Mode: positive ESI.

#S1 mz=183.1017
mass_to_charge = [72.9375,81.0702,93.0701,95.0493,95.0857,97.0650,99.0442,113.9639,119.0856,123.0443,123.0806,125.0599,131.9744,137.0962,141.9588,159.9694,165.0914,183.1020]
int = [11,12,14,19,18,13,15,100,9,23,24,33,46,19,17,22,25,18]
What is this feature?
Ion C10H15O3+, likely [M+H]+ of C10H14O3; structure open. Retention 4.5 min.
Annotated peaks: 81.0702: C6H9+ loss of C4H6O3; 93.0701: C7H9+ loss of C3H6O3; 95.0493: C6H7O+ loss of C4H8O2; 95.0857: C7H11+ loss of C3H4O3; 97.0650: C6H9O+ loss of C4H6O2; 99.0442: C5H7O2+ loss of C5H8O; 119.0856: C9H11+ loss of CH2O2 + H2O; 123.0443: C7H7O2+ loss of C3H8O; 125.0599: C7H9O2+ loss of C3H6O; 137.0962: C9H13O+ loss of CH2O2; 165.0914: C10H13O2+ loss of H2O; 183.1020: C10H15O3+ (precursor)

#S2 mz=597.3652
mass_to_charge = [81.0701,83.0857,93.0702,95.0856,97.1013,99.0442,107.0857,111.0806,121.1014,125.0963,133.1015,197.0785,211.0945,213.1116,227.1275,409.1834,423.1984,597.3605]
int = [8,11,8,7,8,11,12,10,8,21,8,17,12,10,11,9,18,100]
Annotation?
Tentatively Stercobilinogen, CCC1C(=O)NC(Cc2[nH]c(Cc3[nH]c(CC4NC(=O)C(C)C4CC)c(C)c3CCC(=O)O)c(CCC(=O)O)c2C)C1C (C33H48N4O6, [M+H]+). A better scan would help confirm this. Retention 4.5 min.
Annotated peaks: 81.0701: C6H9+; 83.0857: C6H11+; 93.0702: C7H9+; 95.0856: C7H11+; 97.1013: C7H13+; 99.0442: C5H7O2+; 107.0857: C8H11+; 111.0806: C7H11O+; 197.0785: C5H13N2O6+; 211.0945: C9H13N3O3+•; 213.1116: C11H17O4+; 227.1275: C12H19O4+; 597.3605: C33H49N4O6+ (precursor)
Structure candidates for C33H48N4O6 [M+H]+, most likely first: Stercobilinogen, CCC1C(=O)NC(Cc2[nH]c(Cc3[nH]c(CC4NC(=O)C(C)C4CC)c(C)c3CCC(=O)O)c(CCC(=O)O)c2C)C1C, p=0.65; none of these, p=0.35

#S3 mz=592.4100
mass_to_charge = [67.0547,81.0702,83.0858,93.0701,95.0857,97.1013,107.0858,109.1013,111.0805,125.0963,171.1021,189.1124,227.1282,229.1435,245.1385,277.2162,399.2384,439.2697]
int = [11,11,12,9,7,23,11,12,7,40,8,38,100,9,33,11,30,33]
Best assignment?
Low-mass fragments fit 109.1013 C8H13+, 107.0858 C8H11+, 97.1013 C7H13+, 95.0857 C7H11+, 93.0701 C7H9+, 83.0858 C6H11+, 81.0702 C6H9+, 67.0547 C5H7+. No formula scored well. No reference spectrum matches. Retention 4.5 min.

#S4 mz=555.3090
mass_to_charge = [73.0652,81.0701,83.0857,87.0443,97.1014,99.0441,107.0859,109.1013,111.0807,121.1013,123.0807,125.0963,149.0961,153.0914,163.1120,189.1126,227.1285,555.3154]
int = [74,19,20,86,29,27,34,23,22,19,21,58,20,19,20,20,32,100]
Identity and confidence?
Low-mass fragments fit 109.1013 C8H13+, 107.0859 C8H11+, 97.1014 C7H13+, 87.0443 C4H7O2+, 83.0857 C6H11+, 81.0701 C6H9+. Formula candidates: C36H43O5+, score 0.14. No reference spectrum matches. Retention 4.5 min.

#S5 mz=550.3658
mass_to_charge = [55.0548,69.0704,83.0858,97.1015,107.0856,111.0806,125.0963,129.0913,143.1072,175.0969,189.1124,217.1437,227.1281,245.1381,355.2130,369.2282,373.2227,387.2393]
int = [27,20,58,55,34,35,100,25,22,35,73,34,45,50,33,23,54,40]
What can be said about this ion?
Low-mass fragments fit 107.0856 C8H11+, 97.1015 C7H13+, 83.0858 C6H11+, 69.0704 C5H9+, 55.0548 C4H7+. Formula candidates: C31H53NO5P+, score 0.11. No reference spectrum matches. Retention 4.5 min.

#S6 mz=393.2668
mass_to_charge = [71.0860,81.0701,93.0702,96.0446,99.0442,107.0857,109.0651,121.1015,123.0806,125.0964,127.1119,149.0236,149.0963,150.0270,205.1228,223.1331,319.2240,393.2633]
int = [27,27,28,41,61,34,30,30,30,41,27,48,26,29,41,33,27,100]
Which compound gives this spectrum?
Ion formula probably C23H37O5+. Retention 4.5 min.
Annotated peaks: 71.0860: C5H11+; 81.0701: C6H9+; 93.0702: C7H9+; 99.0442: C5H7O2+; 107.0857: C8H11+; 109.0651: C7H9O+; 127.1119: C8H15O+; 149.0236: C8H5O3+; 149.0963: C10H13O+; 205.1228: C13H17O2+ loss of C10H20O3; 223.1331: C13H19O3+ loss of C10H18O2; 393.2633: C23H37O5+ (precursor)

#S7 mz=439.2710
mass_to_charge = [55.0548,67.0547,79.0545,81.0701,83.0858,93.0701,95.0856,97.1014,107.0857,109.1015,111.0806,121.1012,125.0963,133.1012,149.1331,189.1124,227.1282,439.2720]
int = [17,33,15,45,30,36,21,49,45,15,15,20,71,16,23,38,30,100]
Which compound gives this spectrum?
Ion formula probably C24H39O7+. Retention 4.5 min.
Annotated peaks: 55.0548: C4H7+; 67.0547: C5H7+; 79.0545: C6H7+; 81.0701: C6H9+; 83.0858: C6H11+; 93.0701: C7H9+; 95.0856: C7H11+; 97.1014: C7H13+; 107.0857: C8H11+; 109.1015: C8H13+; 111.0806: C7H11O+; 149.1331: C11H17+; 189.1124: C9H17O4+; 227.1282: C12H19O4+; 439.2720: C24H39O7+ (precursor)

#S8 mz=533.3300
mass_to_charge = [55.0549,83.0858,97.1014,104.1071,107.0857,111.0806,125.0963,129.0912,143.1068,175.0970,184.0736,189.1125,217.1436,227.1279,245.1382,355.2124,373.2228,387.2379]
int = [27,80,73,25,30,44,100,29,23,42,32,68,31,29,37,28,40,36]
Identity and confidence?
Low-mass fragments fit 107.0857 C8H11+, 104.1071 C5H14NO+, 97.1014 C7H13+, 83.0858 C6H11+, 55.0549 C4H7+. Commonly read as 104.1071 (choline), though other structures fit. No formula scored well. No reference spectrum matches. Retention 4.5 min.

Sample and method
Sample origin: Homo sapiens
MS platform: Q Exactive
Preparation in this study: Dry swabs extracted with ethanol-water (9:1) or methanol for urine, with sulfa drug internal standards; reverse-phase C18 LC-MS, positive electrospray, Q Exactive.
Method: C18 positive ESI, Q Exactive
Extract: ethanol-water (9:1)
Clinical group: healthy
Material: nasal cavity
Study: Amerindians UrbanizationGradient
